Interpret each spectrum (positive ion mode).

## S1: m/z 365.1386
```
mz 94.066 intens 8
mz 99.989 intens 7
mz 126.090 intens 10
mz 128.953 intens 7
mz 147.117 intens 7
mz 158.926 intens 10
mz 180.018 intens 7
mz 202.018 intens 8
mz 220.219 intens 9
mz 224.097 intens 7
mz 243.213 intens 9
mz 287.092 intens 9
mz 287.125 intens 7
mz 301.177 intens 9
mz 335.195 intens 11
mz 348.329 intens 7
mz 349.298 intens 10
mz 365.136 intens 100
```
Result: Precursor loses C6H6 to 287.092. Tentative composition C20H22NaO5+. This ion alone may not settle the call. RT = 349 s

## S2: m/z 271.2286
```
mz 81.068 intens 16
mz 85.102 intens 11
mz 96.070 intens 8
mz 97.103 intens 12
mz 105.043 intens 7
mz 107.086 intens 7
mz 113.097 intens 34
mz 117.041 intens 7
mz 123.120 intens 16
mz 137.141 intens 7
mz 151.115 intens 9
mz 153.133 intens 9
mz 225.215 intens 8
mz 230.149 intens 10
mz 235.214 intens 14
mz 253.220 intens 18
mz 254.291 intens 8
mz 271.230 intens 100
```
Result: Fragments with one fitting formula: 85.102 C6H13+. RT = 350 s

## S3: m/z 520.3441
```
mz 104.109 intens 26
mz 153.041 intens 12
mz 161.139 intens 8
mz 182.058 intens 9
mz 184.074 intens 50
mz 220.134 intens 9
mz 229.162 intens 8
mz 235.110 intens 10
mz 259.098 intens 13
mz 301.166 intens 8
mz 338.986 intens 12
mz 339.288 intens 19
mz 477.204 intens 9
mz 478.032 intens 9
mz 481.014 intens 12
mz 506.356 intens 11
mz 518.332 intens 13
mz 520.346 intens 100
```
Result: Fragments with one fitting formula: 161.139 C6H17N4O+. RT = 353 s

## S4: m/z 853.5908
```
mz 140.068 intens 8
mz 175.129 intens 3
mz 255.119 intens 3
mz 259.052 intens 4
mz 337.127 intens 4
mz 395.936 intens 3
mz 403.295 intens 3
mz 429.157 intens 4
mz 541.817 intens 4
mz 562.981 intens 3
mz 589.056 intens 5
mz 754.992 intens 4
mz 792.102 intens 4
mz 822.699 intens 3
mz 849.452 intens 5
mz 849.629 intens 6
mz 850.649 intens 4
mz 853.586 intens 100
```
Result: Tentative composition C42H86NaO15+. This ion alone may not settle the call. RT = 355 s

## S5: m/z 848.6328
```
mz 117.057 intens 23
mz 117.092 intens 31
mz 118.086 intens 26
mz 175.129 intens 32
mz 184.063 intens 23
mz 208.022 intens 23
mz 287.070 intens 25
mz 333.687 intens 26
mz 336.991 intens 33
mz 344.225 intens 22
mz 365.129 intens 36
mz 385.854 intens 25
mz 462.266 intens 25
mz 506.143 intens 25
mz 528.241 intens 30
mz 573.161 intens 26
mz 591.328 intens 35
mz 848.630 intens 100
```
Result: Tentative composition C42H90NO15+. This ion alone may not settle the call. Much of the strong signal is not assigned to this ion. RT = 356 s

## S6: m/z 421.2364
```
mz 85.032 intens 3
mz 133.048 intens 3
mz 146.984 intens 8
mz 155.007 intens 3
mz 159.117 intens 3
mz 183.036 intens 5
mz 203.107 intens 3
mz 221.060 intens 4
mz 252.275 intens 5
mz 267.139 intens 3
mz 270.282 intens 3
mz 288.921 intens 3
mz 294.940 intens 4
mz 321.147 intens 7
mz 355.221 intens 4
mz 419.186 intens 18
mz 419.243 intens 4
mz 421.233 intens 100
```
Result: The ion is C18H39NaO7P+. This scan alone may not settle the call. RT = 357 s

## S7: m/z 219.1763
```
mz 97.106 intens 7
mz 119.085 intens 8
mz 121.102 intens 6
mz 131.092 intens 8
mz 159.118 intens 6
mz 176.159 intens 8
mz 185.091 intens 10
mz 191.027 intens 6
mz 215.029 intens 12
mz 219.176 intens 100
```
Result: Tentative composition C15H23O+. This scan alone may not settle the call. RT = 357 s

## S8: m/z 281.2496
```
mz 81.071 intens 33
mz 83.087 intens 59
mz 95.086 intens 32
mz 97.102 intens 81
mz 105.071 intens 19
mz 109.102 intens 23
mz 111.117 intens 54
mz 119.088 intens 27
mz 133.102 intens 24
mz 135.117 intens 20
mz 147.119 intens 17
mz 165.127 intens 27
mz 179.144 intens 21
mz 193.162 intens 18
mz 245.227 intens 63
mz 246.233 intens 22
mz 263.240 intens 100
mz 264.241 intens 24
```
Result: Precursor loses H2O to 263.240, 2 H2O to 245.227. Fragment formulas: 245.227 C18H29+, 97.102 C7H13+, 83.087 C6H11+. The ion is C18H33O2+. Likely class: Fatty Acyls. RT = 358 s

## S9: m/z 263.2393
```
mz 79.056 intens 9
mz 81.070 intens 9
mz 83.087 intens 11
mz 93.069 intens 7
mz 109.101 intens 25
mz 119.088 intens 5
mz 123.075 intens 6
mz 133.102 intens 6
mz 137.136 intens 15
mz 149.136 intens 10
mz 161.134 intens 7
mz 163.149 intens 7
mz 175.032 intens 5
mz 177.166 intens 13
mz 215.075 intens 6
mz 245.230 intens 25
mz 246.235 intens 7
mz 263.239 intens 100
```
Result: Precursor loses H2O to 245.230. The ion is C18H31O+. This scan alone may not settle the call. RT = 359 s

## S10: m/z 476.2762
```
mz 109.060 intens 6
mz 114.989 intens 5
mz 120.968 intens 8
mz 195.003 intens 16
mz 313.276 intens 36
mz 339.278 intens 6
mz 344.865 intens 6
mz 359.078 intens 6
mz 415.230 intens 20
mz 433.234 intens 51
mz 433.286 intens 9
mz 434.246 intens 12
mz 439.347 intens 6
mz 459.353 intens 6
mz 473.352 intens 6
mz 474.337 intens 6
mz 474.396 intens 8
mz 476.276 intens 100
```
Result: Fragment formulas: 433.234 C19H39NaO7P+, 313.276 C19H37O3+, 195.003 C3H9NaO6P+, 120.968 C2H2O4P+. Probably LPE 16:0, C21H44NO7P, as [M+Na]+. RT = 362 s

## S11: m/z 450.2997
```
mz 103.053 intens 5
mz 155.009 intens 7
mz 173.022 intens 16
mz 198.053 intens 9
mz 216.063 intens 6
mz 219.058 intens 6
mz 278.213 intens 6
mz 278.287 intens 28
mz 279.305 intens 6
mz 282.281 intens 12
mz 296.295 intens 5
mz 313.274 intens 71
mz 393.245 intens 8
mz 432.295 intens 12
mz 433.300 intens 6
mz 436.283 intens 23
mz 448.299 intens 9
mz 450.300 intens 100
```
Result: Tentatively the lipid LPE O-17:2 (C22H44NO6P, [M+H]+). This scan alone may not settle the call. RT = 364 s

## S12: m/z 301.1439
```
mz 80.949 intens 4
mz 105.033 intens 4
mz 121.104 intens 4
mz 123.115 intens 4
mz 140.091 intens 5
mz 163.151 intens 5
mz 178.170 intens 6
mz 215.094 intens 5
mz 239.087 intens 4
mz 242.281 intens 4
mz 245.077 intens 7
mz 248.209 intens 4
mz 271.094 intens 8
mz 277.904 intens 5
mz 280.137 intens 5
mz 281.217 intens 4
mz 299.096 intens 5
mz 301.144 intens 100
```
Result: Tentative composition C16H22NaO4+. This scan alone may not settle the call. RT = 365 s

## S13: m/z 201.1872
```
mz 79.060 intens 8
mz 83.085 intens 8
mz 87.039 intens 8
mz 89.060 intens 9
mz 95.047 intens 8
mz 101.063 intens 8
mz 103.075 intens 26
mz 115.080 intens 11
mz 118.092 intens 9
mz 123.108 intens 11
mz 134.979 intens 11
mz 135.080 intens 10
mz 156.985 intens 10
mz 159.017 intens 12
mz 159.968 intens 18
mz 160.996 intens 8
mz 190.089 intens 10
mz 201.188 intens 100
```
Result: Fragments with one fitting formula: 89.060 C4H9O2+. RT = 367 s

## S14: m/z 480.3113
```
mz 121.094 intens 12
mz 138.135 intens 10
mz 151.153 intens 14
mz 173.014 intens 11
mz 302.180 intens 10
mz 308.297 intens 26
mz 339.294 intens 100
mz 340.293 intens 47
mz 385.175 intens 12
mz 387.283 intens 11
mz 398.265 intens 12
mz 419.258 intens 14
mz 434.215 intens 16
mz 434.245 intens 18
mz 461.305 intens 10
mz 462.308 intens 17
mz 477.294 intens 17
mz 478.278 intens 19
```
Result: Precursor loses C2H8NO4P to 339.294. Fragments: 419.258 C21H40O6P+, 398.265 C18H41NO6P+. Tentative composition C23H47NO7P+. Much of the strong signal is not assigned to this ion. RT = 367 s

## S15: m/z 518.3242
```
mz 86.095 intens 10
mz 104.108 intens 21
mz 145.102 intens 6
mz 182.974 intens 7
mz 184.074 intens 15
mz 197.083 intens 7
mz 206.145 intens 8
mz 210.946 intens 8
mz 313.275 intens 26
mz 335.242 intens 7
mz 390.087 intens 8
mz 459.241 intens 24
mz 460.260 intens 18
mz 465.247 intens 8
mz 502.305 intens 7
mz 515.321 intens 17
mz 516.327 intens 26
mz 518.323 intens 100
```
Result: The ion is C24H50NNaO7P+. This scan alone may not settle the call. RT = 369 s

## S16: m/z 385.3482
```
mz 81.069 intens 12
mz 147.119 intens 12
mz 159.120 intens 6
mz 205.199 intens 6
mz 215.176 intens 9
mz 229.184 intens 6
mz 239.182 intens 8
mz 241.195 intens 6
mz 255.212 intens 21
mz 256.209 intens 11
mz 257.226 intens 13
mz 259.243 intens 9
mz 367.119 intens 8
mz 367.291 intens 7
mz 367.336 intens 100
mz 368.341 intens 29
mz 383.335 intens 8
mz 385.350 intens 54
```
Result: Precursor loses H2O to 367.336. Tentative formulas, best first: C27H45O+ (score 0.90, explains 55%). RT = 371 s

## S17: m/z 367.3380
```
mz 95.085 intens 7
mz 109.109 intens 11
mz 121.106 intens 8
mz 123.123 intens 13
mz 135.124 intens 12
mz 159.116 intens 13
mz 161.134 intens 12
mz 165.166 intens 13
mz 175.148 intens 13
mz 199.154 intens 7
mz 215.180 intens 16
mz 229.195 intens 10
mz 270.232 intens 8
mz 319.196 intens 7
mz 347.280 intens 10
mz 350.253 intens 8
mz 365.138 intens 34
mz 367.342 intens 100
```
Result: Fragments with one fitting formula: 161.134 C12H17+, 95.085 C7H11+. RT = 371 s

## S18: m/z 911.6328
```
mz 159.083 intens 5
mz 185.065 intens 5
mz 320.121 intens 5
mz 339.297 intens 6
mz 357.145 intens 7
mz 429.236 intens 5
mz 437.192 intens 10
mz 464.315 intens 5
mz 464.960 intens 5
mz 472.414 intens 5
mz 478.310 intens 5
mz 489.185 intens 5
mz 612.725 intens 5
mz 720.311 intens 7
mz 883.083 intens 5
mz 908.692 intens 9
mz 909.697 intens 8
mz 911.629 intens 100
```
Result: The ion is C45H92NaO16+. This ion alone may not settle the call. RT = 371 s

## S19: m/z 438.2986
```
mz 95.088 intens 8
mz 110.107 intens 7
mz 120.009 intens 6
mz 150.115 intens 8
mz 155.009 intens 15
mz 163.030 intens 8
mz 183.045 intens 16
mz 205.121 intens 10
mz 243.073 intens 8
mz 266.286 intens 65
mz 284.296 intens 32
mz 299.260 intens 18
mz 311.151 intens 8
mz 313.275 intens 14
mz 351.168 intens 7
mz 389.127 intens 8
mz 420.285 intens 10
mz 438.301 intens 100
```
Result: Fragments: 299.260 C18H35O3+, 284.296 C18H38NO+, 266.286 C18H36N+, 155.009 C3H8O5P+. Tentatively the lipid LPE O-16:1 (C21H44NO6P, [M+H]+). RT = 377 s

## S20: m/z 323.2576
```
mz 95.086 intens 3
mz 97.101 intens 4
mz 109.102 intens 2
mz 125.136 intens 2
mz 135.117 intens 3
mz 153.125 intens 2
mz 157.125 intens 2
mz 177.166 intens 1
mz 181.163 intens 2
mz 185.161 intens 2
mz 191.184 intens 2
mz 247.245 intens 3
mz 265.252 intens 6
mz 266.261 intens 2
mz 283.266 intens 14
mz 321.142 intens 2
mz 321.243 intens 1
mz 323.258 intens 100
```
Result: Fragment formulas: 265.252 C18H33O+, 135.117 C10H15+, 109.102 C8H13+, 97.101 C7H13+, 95.086 C7H11+. Tentative composition C20H35O3+. RT = 378 s.
Structure candidates for C20H34O3 [M+H]+, most likely first: 0.21 oxiren-2-yl (Z)-octadec-9-enoate, CCCCCCCCC=CCCCCCCCC(=O)OC1=CO1; 0.11 3-[(E)-2-hexyldec-2-enyl]oxolane-2,5-dione, CCCCCCCC=C(CCCCCC)CC1CC(=O)OC1=O; 0.07 3-[(E)-hexadec-1-enyl]oxolane-2,5-dione, CCCCCCCCCCCCCCC=CC1CC(=O)OC1=O; 0.61 other

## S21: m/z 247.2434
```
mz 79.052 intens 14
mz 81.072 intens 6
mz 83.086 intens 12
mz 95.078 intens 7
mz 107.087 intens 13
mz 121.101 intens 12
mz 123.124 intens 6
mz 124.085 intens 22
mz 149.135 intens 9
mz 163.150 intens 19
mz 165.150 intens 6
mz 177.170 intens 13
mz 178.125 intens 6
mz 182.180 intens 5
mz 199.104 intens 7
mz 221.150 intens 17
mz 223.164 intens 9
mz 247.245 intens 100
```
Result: Fragments with one fitting formula: 121.101 C9H13+, 83.086 C6H11+. RT = 379 s

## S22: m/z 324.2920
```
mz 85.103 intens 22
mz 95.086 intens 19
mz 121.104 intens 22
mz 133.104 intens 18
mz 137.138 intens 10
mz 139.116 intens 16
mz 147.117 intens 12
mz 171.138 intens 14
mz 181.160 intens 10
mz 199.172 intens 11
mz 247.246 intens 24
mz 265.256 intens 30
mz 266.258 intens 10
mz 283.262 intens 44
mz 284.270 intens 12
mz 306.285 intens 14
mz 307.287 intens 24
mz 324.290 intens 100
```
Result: Main product ions: 283.262 C18H35O2+, 171.138 C10H19O2+, 95.086 C7H11+. Tentative composition C20H38NO2+. RT = 382 s

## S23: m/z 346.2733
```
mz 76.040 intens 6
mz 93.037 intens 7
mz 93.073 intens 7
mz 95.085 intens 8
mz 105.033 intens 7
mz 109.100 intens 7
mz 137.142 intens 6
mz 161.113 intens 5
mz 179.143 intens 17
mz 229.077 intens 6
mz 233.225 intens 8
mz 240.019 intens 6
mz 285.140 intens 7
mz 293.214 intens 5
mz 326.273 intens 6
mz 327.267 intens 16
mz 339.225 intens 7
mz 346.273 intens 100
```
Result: Peaks explained: 233.225 C17H29+, 179.143 C12H19O+, 105.033 C7H5O+, 95.085 C7H11+. Tentative composition C22H36NO2+. RT = 382 s

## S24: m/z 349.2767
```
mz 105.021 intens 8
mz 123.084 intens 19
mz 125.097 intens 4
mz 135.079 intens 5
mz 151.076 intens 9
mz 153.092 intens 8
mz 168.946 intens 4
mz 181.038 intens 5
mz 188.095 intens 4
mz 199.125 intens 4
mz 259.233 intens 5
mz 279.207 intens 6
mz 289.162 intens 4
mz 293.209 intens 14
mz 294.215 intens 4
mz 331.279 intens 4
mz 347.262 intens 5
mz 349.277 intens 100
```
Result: The ion is C22H37O3+. This scan alone may not settle the call. RT = 383 s

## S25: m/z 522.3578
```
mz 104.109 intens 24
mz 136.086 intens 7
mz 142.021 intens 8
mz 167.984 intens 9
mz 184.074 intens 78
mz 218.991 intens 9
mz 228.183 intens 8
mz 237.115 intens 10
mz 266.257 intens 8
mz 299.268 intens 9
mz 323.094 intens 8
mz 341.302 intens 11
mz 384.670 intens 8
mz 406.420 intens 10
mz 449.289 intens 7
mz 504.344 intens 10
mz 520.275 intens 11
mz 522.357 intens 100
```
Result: Main product ions: 504.344 C26H51NO6P+, 184.074 C5H15NO4P+. The ion is C26H53NO7P+. RT = 384 s

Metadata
Sample origin: Homo sapiens
Mass spectrometer: impact
Preparation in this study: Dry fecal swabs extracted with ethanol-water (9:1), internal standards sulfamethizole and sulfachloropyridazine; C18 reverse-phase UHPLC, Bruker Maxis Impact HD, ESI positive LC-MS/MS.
Run details: material: feces; time: day 2; method: C18 reverse phase, ESI positive, Maxis Impact HD; extract: ethanol-water (9:1); clinical group: healthy
Project: Malawi Legume Study
Accession: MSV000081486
